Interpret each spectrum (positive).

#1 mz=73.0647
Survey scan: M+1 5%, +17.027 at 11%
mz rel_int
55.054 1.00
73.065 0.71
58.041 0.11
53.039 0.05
C4H9O+; most likely C4H8O as [M+H]+. No structure assigned. Retention time: 5.6 min. Energy setting: 60.
Candidates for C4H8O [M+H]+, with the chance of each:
Butanone, CCC(C)=O 0.29
2-methylpropanal, CC(C)C=O 0.11
other 0.60
Fragment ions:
73.065 = C4H9O+ (precursor)
55.054 = C4H7+ loss of H2O

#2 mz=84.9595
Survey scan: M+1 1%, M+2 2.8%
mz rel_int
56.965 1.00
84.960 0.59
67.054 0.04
Reads as inorganic or metal-containing ion. Retention time: 5.6 min. Energy setting: 60.

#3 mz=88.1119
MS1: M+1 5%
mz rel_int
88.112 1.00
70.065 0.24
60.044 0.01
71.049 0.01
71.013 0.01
Ion formula probably C5H14N+. Retention time: 5.6 min. Energy setting: 60.

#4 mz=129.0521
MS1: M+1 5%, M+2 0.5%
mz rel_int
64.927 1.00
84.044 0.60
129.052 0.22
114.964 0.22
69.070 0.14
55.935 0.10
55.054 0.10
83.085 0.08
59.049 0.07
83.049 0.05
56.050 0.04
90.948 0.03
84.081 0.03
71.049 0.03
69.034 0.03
Ion formula probably C4H10NaO3+. Some main peaks are unassigned, so the spectrum may be mixed. Retention time: 5.7 min. Energy setting: 60.

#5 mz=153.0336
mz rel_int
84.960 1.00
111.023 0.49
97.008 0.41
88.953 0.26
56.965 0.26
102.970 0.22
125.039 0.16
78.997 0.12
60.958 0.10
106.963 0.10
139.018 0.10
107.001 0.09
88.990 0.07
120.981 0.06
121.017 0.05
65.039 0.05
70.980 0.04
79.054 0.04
Mass differences fit C2H2O to 111.023. No formula scored well. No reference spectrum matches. The spectrum may be mixed. Retention time: 5.7 min. Energy setting: 60.

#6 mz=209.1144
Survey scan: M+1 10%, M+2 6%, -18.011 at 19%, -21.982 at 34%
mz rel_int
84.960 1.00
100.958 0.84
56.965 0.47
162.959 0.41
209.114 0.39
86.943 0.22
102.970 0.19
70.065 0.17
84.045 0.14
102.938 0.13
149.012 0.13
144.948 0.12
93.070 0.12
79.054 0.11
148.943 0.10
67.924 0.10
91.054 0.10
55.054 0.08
No formula scored well. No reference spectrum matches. Retention time: 5.7 min. Energy setting: 60.

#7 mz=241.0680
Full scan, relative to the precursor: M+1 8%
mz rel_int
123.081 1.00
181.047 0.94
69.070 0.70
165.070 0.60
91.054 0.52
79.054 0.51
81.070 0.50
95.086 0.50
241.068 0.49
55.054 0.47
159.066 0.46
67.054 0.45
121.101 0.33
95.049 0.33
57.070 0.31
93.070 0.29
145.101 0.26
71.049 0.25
Tentatively triacetin, CC(=O)OCC(COC(C)=O)OC(C)=O or a related isomer (C9H14O6, [M+Na]+). A better scan would help confirm this. Retention time: 5.7 min. Energy setting: 60.
Candidates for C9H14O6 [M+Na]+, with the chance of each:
triacetin, CC(=O)OCC(COC(C)=O)OC(C)=O 0.25
other 0.75
Fragment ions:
241.068 = C9H14NaO6+ (precursor)
181.047 = C7H10NaO4+ loss of C2H4O2
159.066 = C7H11O4+ loss of C2H3NaO2
123.081 = C8H11O+
95.086 = C7H11+
95.049 = C6H7O+
93.070 = C7H9+
91.054 = C7H7+
81.070 = C6H9+
79.054 = C6H7+
71.049 = C4H7O+
69.070 = C5H9+
67.054 = C5H7+
57.070 = C4H9+
55.054 = C4H7+

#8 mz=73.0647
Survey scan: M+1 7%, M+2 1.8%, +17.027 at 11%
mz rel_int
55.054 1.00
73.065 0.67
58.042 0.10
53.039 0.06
C4H9O+; most likely C4H8O as [M+H]+. No structure assigned. Class: Organooxygen compounds. Retention time: 5.7 min. Energy setting: 60.
Candidates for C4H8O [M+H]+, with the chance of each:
Butanone, CCC(C)=O 0.29
2-methylpropanal, CC(C)C=O 0.11
other 0.60
Fragment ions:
73.065 = C4H9O+ (precursor)
55.054 = C4H7+ loss of H2O

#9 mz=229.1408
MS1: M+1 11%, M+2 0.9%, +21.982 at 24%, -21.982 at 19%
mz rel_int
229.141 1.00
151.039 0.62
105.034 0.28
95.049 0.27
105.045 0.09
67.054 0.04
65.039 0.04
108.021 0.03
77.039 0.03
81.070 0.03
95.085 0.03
Ion formula probably C10H22NaO4+. Retention time: 5.8 min. Energy setting: 60.

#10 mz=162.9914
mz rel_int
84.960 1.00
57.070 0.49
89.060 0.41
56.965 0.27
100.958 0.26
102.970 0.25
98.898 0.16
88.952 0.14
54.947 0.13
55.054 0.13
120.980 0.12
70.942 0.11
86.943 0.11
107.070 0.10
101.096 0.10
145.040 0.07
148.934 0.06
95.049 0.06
Reads as inorganic or metal-containing ion. The spectrum may be mixed. Retention time: 5.8 min. Energy setting: 60.

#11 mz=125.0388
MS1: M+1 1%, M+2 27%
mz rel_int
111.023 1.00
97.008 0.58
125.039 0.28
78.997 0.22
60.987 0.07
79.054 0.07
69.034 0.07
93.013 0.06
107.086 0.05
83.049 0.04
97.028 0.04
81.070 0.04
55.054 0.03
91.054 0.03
Probably not a sample metabolite as such: aluminium adduct ion, AlC2H10O4+. Retention time: 5.8 min. Energy setting: 60.

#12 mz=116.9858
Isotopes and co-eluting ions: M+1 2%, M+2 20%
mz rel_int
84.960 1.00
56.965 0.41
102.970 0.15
Reads as inorganic or metal-containing ion. Retention time: 5.9 min. Energy setting: 60.

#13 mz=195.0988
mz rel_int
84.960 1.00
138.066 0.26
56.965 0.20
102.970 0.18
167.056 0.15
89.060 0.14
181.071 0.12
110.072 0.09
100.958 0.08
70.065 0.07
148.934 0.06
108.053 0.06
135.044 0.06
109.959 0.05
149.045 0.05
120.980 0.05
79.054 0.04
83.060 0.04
Ion formula probably C9H16NaO3+. Another ion of the same compound would help confirm this. Some main peaks are unassigned, so the spectrum may be mixed. The spectrum may be mixed. Retention time: 5.9 min. Energy setting: 60.

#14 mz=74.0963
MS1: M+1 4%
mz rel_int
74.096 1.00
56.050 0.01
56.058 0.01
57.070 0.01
The ion is C4H12N+. Retention time: 5.9 min. Energy setting: 60.

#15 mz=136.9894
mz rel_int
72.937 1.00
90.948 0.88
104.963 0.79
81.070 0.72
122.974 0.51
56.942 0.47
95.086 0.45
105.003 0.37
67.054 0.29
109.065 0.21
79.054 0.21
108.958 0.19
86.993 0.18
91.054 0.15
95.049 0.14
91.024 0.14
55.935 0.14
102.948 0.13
Reads as inorganic or metal-containing ion. The spectrum may be mixed. Retention time: 5.9 min. Energy setting: 60.

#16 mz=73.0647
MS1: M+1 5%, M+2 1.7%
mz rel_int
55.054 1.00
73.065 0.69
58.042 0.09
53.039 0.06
C4H9O+; most likely C4H8O as [M+H]+. No structure assigned. Class: Organooxygen compounds. Retention time: 5.9 min. Energy setting: 60.
Candidates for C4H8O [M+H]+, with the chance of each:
Butanone, CCC(C)=O 0.29
2-methylpropanal, CC(C)C=O 0.11
other 0.60
Fragment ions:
73.065 = C4H9O+ (precursor)
55.054 = C4H7+ loss of H2O

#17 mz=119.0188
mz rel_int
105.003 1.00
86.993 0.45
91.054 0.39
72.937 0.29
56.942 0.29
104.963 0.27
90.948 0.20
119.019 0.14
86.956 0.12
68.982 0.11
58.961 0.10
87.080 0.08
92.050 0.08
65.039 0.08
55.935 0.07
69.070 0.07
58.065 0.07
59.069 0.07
Probably not a sample metabolite as such: magnesium adduct ion, MgC2H7O4+. The spectrum may be mixed. Retention time: 5.9 min. Energy setting: 60.

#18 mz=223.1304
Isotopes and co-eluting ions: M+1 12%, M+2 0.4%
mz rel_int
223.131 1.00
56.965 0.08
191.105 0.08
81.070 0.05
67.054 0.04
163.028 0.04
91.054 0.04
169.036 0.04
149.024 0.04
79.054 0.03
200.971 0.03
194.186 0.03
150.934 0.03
Ion formula probably C11H20NaO3+. A better scan would help confirm this. Retention time: 5.9 min. Energy setting: 60.

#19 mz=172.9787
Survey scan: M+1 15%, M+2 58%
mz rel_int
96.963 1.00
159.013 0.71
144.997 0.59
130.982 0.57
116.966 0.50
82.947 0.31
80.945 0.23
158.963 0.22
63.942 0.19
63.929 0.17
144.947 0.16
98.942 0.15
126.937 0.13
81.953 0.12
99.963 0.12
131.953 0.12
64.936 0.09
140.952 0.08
Reads as inorganic or metal-containing ion. Retention time: 5.9 min. Energy setting: 60.

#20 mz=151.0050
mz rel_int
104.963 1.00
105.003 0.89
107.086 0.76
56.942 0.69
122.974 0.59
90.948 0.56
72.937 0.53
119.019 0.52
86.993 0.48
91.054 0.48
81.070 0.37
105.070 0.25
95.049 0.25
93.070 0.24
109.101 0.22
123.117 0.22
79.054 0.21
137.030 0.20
Reads as inorganic or metal-containing ion. The spectrum may be mixed. Retention time: 5.9 min. Energy setting: 60.

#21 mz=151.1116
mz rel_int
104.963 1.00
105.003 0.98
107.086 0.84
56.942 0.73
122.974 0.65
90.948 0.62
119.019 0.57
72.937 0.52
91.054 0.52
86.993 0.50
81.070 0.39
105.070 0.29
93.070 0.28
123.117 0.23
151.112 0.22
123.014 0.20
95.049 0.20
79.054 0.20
The ion is C10H15O+. Some main peaks are unassigned, so the spectrum may be mixed. The spectrum may be mixed. Retention time: 5.9 min. Energy setting: 60.

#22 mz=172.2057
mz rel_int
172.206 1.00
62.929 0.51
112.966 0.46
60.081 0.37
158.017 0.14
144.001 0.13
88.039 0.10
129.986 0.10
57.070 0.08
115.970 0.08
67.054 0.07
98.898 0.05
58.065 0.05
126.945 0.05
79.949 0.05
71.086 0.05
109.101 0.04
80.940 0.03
C11H26N+; most likely C11H26N as [M]+. No structure assigned. The spectrum may be mixed. Retention time: 5.9 min. Energy setting: 60.

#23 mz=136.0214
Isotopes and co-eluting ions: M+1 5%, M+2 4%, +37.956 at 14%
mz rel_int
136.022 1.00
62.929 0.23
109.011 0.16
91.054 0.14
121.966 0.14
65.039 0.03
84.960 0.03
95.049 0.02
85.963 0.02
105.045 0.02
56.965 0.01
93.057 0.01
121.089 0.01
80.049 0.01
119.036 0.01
Ion formula probably C7H6NS+. Retention time: 6.0 min. Energy setting: 60.

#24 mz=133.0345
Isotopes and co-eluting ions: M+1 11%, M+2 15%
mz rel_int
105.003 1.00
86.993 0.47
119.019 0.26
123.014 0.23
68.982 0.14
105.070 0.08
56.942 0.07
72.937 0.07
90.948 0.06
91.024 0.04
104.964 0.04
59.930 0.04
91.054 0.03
Probably not a sample metabolite as such: magnesium adduct ion, MgC3H9O4+. Retention time: 6.0 min. Energy setting: 60.

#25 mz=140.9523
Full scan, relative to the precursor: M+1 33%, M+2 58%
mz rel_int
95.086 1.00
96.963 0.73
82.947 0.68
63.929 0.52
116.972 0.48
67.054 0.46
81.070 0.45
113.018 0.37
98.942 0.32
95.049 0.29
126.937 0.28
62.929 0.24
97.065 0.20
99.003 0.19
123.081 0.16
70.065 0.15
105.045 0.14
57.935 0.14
Mass differences fit C2H2O to 98.942, CO2 to 96.963. No formula scored well. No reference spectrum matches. Retention time: 6.0 min. Energy setting: 60.

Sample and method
MS platform: Thermo Q Exactive Orbitrap
Run type: standard
Method: positive mode, data-dependent top5 MS2
Material: cytokinin standard mix
Sample: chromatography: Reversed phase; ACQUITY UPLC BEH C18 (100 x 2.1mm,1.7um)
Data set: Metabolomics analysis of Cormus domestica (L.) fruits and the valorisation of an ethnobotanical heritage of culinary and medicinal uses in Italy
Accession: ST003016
